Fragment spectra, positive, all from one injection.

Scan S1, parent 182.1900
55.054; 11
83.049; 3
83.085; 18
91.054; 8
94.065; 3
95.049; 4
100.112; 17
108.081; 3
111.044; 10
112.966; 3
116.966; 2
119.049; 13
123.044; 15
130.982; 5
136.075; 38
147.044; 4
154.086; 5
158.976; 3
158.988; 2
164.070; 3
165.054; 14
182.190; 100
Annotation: [M+H]+ of C12H23N: Dicyclohexylamine, C1CCC(NC2CCCCC2)CC1. It comes off at 2.4 min.

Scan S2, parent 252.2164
59.049; 42 C3H7O+
69.070; 7 C5H9+
70.065; 10
73.065; 100 C4H9O+
81.070; 8 C6H9+
86.096; 7
90.091; 29
95.016; 9
131.106; 15 C7H15O2+
136.061; 39
192.065; 70
207.160; 55
218.930; 8
Annotation: Best ion formula, uncertain: C12H30NO4+. Class: Organooxygen compounds. A better scan would help confirm this. It comes off at 2.4 min.

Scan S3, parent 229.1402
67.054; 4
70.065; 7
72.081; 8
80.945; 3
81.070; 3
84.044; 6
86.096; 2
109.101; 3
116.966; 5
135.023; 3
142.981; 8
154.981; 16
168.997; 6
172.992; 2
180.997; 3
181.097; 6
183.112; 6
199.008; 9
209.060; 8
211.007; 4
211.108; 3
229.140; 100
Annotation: No annotation. It comes off at 2.4 min.

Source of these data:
Instrument: Q Exactive
Method: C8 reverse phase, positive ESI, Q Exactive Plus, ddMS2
Run type: blank
Study: Mice GIMap Stomach Positive
MassIVE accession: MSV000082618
